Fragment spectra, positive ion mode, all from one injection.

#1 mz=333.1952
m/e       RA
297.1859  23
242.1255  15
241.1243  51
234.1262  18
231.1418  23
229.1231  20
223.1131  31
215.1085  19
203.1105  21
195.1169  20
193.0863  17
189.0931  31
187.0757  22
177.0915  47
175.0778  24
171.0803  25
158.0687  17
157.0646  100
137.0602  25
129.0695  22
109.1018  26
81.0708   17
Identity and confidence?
Reads as calcium adduct ion (CaC15H33O5+). Elutes at 8.5 min.

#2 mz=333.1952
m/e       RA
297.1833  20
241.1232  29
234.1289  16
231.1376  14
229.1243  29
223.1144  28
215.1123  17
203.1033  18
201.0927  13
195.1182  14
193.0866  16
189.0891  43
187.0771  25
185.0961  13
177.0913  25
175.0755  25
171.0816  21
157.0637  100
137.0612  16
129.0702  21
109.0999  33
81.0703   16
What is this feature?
Reads as calcium adduct ion (CaC15H33O5+). Elutes at 8.4 min.

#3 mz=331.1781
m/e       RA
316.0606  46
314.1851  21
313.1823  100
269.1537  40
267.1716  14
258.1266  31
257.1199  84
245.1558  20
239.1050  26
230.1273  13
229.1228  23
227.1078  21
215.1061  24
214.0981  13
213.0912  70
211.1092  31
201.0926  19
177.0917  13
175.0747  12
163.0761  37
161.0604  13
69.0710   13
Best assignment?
Reads as calcium adduct ion (CaC18H29NO2+). Elutes at 9.9 min.

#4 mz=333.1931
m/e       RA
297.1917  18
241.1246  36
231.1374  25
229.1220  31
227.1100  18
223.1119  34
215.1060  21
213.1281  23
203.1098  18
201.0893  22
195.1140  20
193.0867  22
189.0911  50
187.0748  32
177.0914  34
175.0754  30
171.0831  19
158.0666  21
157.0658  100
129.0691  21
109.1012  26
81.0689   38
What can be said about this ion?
Reads as calcium adduct ion (CaC15H33O5+). Elutes at 8.4 min.

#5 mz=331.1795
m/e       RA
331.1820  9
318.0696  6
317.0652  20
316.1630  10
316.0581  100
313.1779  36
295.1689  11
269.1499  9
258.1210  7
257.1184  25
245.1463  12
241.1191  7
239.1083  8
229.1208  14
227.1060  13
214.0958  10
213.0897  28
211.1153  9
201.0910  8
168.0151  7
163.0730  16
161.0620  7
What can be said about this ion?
Reads as calcium adduct ion (CaC18H29NO2+). Elutes at 9.9 min.

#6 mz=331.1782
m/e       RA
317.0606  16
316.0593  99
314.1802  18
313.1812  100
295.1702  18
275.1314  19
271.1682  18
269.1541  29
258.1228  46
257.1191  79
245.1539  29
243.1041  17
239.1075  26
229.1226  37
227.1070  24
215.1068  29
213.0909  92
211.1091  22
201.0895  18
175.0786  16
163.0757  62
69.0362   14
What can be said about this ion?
Reads as calcium adduct ion (CaC18H29NO2+). Elutes at 9.9 min.

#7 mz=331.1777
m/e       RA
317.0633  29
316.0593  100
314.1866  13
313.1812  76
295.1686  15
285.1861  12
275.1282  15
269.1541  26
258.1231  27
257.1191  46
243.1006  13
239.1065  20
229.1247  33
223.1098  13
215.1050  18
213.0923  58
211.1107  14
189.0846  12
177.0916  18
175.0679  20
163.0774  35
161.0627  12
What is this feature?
Reads as calcium adduct ion (CaC18H29NO2+). Elutes at 9.9 min.

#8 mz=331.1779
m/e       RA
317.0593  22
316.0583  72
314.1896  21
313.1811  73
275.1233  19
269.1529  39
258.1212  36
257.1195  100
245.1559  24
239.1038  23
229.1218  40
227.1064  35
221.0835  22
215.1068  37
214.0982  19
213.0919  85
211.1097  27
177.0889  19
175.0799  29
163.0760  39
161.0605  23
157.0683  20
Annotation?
Reads as calcium adduct ion (CaC18H29NO2+). Elutes at 10.0 min.

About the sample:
Organism: Eremophila duttonii
Mass spectrometer: micrOTOF-Q II
Study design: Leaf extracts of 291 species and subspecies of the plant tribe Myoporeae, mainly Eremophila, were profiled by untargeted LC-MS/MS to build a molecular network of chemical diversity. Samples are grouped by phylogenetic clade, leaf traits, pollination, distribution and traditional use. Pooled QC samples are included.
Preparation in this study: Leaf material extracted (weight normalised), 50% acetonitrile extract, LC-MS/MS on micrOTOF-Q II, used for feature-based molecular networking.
Phylogenetic clade: h
Material: leaf extract
Setting: eremean
Dataset: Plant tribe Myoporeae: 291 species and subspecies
